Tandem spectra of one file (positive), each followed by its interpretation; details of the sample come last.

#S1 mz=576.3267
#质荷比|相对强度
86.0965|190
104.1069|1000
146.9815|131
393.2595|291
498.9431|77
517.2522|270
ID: C26H52NNaO9P+; most likely C26H52NO9P as [M+Na]+. No structure assigned. (p = 0.97). tR 239 s.
Ranked candidates for C26H52NO9P [M+Na]+: 0.06 CC(=O)OC(COCCCCCCCCCCCCCCCC(=O)O)COP(=O)([O-])OCC[N+](C)(C)C | 0.94 not listed
Annotated peaks: 517.2522: C23H43NaO9P+ loss of C3H9N | 146.9815: C2H5NaO4P+ | 104.1069: C5H14NO+ | 86.0965: C5H12N+

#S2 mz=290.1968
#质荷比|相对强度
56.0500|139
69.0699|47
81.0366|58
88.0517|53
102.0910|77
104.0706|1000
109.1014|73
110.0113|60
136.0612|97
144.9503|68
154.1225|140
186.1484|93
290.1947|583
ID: Fragments with one fitting formula: 154.1225 C9H16NO+, 136.0612 C5H6N5+, 109.1014 C8H13+, 104.0706 C4H10NO2+, 102.0910 C5H12NO+. Formula candidates: C14H28NO5+, score 0.27. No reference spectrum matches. tR 188 s.

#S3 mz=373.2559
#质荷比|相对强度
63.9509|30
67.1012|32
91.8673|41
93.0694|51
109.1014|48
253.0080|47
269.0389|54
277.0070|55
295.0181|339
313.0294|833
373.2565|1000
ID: Fragments with one fitting formula: 109.1014 C8H13+, 93.0694 C7H9+. No confident formula. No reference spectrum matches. tR 224 s.

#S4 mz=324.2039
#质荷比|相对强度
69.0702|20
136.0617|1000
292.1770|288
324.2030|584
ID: Mass differences fit CH4O to 292.1770. Fragments with one fitting formula: 136.0617 C5H6N5+. No confident formula. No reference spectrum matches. tR 174 s.

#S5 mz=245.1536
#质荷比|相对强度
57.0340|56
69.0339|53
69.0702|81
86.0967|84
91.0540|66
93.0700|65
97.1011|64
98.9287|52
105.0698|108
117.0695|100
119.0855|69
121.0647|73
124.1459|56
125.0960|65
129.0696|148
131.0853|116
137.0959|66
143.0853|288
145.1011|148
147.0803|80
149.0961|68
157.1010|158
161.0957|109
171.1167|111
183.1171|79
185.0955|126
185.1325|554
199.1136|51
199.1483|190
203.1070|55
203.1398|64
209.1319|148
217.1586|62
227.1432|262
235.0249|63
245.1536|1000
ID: Mass differences fit H2O to 227.1432, 2 H2O to 209.1319, CH2O2 to 199.1483, C2H4O2 to 185.1325. Fragments with one fitting formula: 171.1167 C13H15+, 157.1010 C12H13+, 149.0961 C10H13O+, 143.0853 C11H11+, 137.0959 C9H13O+, 129.0696 C10H9+, 125.0960 C8H13O+, 121.0647 C8H9O+, 119.0855 C9H11+, 117.0695 C9H9+, 105.0698 C8H9+, 97.1011 C7H13+, 93.0700 C7H9+, 91.0540 C7H7+, 86.0967 C5H12N+, 69.0702 C5H9+, 69.0339 C4H5O+, 57.0340 C3H5O+. No confident formula. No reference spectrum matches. tR 214 s.

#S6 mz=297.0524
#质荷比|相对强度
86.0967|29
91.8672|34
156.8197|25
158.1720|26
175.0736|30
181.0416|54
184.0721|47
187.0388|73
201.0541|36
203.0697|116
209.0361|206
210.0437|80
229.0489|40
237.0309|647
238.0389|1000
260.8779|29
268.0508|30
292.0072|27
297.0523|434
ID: C14H14ClO5+; most likely C14H13ClO5 as [M+H]+. No structure assigned. (p = 0.84). tR 217 s.
Annotated peaks: 297.0523: precursor | 238.0389: C12H11ClO3+• | 237.0309: C12H10ClO3+ loss of C2H4O2 | 229.0489: C13H9O4+ loss of CH5ClO | 209.0361: C11H10ClO2+ loss of C3H4O3 | 203.0697: C12H11O3+ loss of C2H3ClO2 | 187.0388: C11H7O3+ | 181.0416: C10H10ClO+

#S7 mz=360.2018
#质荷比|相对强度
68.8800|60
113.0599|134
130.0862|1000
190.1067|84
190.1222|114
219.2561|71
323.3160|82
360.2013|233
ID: Formula candidates: C17H30NO7+, score 0.72. Assuming C17H30NO7+: fragments: 190.1222 C12H16NO+, 190.1067 C8H16NO4+, 113.0599 C6H9O2+. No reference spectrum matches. tR 182 s.

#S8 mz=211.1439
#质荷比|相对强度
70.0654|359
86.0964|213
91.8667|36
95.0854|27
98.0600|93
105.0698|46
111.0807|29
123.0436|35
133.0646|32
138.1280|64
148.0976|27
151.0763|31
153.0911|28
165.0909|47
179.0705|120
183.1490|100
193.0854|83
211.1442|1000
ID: Likely Cyclo(proline-leucine), CC(C)CC1NC(=O)C2CCCN2C1=O or a close isomer (C11H18N2O2, [M+H]+). (p = 0.84). tR 159 s.
Ranked candidates for C11H18N2O2 [M+H]+: 0.84 Cyclo(proline-leucine), CC(C)CC1NC(=O)C2CCCN2C1=O | 0.16 not listed
Annotated peaks: 211.1442: precursor | 183.1490: C10H19N2O+ loss of CO | 165.0909: C10H13O2+ loss of CH6N2 | 153.0911: C9H13O2+ loss of C2H6N2 | 138.1280: C9H16N+ loss of C2H3NO2 | 133.0646: C9H9O+ loss of C2H10N2O | 123.0436: C7H7O2+ loss of C4H12N2 | 111.0807: C7H11O+ | 105.0698: C8H9+ | 98.0600: C5H8NO+ | 95.0854: C7H11+ | 86.0964: C5H12N+ | 70.0654: C4H8N+

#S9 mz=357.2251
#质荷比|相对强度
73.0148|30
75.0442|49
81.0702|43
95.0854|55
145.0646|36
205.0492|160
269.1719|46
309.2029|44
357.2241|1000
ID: Fragments with one fitting formula: 95.0854 C7H11+, 81.0702 C6H9+, 75.0442 C3H7O2+. No confident formula. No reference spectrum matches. tR 227 s.

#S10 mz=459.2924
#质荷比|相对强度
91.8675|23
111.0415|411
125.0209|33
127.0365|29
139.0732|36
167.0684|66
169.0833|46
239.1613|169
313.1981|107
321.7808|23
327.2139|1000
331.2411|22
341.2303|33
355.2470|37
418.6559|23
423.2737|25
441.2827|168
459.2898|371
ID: C22H44NaO8+; most likely C22H44O8 as [M+Na]+. No structure assigned. (p = 0.80). tR 240 s.
Annotated peaks: 459.2898: precursor | 441.2827: C22H42NaO7+ loss of H2O | 327.2139: C16H32NaO5+ | 313.1981: C15H30NaO5+ | 239.1613: C12H24NaO3+ | 169.0833: C7H14NaO3+ | 167.0684: C7H12NaO3+ | 111.0415: C4H8NaO2+

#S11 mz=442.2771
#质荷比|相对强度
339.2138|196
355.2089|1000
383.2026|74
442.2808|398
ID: Formula candidates: C27H40NO2S+, score 0.46. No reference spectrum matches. tR 215 s.

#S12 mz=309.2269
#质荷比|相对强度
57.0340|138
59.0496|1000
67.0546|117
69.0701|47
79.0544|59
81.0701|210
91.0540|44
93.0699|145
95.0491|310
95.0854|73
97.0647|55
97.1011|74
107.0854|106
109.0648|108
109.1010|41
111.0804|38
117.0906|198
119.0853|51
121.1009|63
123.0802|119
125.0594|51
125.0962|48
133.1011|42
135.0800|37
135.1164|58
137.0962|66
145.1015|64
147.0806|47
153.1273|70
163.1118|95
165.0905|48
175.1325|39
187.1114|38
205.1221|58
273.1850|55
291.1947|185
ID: C15H33O6+; most likely C15H32O6 as [M+H]+. No structure assigned. (p = 0.88). tR 207 s.
Ranked candidates for C15H32O6 [M+H]+: 0.23 PPG (5), CC(O)COC(C)COC(C)COC(C)COC(C)CO | 0.05 CC(O)COC(C)COCC(C)OCC(C)OCC(C)O | 0.04 2-[2-(2-hydroxypropoxy)propoxy]-7-methyloctane-1,5,7-triol, CC(O)COC(C)COC(CO)CCC(O)CC(C)(C)O | 0.68 not listed
Annotated peaks: 165.0905: C10H13O2+ | 163.1118: C11H15O+ | 153.1273: C10H17O+ | 147.0806: C10H11O+ | 137.0962: C9H13O+ | 125.0962: C8H13O+ | 125.0594: C7H9O2+ | 123.0802: C8H11O+ | 119.0853: C9H11+ | 117.0906: C6H13O2+ | 109.1010: C8H13+ | 109.0648: C7H9O+ | 107.0854: C8H11+ | 97.1011: C7H13+ | 97.0647: C6H9O+ | 95.0854: C7H11+ | 95.0491: C6H7O+ | 93.0699: C7H9+ | 91.0540: C7H7+ | 81.0701: C6H9+ | 79.0544: C6H7+ | 69.0701: C5H9+ | 67.0546: C5H7+ | 59.0496: C3H7O+ | 57.0340: C3H5O+

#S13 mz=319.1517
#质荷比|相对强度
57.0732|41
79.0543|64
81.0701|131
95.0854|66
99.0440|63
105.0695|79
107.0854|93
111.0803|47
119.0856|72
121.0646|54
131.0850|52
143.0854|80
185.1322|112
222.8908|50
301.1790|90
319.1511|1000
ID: Tentative composition C16H24NaO5+. Another ion of the same compound would help confirm this. (p = 0.71). tR 222 s.
Annotated peaks: 319.1511: precursor | 185.1322: C14H17+ | 143.0854: C11H11+ | 121.0646: C8H9O+ | 119.0856: C9H11+ | 111.0803: C7H11O+ | 107.0854: C8H11+ | 105.0695: C8H9+ | 99.0440: C5H7O2+ | 95.0854: C7H11+ | 81.0701: C6H9+ | 79.0543: C6H7+

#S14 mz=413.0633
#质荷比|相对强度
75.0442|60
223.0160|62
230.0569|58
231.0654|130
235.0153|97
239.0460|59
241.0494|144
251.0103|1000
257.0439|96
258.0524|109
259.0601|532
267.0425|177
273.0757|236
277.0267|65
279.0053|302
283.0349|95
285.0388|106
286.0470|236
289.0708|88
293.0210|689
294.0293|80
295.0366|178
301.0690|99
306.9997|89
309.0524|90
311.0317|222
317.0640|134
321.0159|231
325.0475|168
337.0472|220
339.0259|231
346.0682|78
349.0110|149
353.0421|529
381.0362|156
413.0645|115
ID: C18H18ClO9+; most likely C18H17ClO9 as [M+H]+. No structure assigned. (p = 0.76). tR 236 s.
Annotated peaks: 413.0645: precursor | 381.0362: C17H14ClO8+ loss of CH4O | 353.0421: C16H14ClO7+ loss of C2H4O2 | 349.0110: C16H10ClO7+ loss of C2H8O2 | 339.0259: C15H12ClO7+ loss of C3H6O2 | 337.0472: C16H14ClO6+ loss of C2H4O3 | 325.0475: C15H14ClO6+ loss of C3H4O3 | 321.0159: C15H10ClO6+ loss of C3H8O3 | 311.0317: C14H12ClO6+ | 309.0524: C15H14ClO5+ | 306.9997: C14H8ClO6+ | 295.0366: C14H12ClO5+ | 293.0210: C14H10ClO5+ | 289.0708: C15H13O6+ | 286.0470: C15H10O6+• | 285.0388: C15H9O6+ | 279.0053: C13H8ClO5+ | 277.0267: C14H10ClO4+ | 273.0757: C15H13O5+ | 267.0425: C13H12ClO4+ | 259.0601: C14H11O5+ | 258.0524: C14H10O5+• | 257.0439: C14H9O5+ | 251.0103: C12H8ClO4+ | 241.0494: C14H9O4+ | 239.0460: C12H12ClO3+ | 235.0153: C12H8ClO3+ | 231.0654: C13H11O4+ | 223.0160: C11H8ClO3+ | 75.0442: C3H7O2+

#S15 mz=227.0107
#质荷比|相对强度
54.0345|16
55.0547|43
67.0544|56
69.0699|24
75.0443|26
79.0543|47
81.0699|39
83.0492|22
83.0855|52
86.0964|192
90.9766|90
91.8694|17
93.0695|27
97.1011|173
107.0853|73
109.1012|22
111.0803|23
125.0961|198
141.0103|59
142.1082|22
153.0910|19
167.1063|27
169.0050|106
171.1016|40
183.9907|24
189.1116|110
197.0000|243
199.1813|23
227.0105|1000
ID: Mass differences fit CH2O to 197.0000, C3H2O3 to 141.0103. Fragments with one fitting formula: 83.0492 C5H7O+, 79.0543 C6H7+, 67.0544 C5H7+. No confident formula. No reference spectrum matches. tR 189 s.

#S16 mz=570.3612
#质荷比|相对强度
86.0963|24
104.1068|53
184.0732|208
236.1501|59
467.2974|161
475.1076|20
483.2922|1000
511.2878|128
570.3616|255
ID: C28H53NNaO9+; most likely C28H53NO9 as [M+Na]+. No structure assigned. Another ion of the same compound would help confirm this. (p = 0.90). tR 234 s.
Annotated peaks: 570.3616: precursor | 511.2878: C25H44NaO9+ loss of C3H9N | 483.2922: C24H44NaO8+ loss of C4H9NO | 467.2974: C24H44NaO7+ | 236.1501: C10H22NO5+ | 104.1068: C5H14NO+

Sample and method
Source given for the study: environmental samples
MS platform: Q Exactive
This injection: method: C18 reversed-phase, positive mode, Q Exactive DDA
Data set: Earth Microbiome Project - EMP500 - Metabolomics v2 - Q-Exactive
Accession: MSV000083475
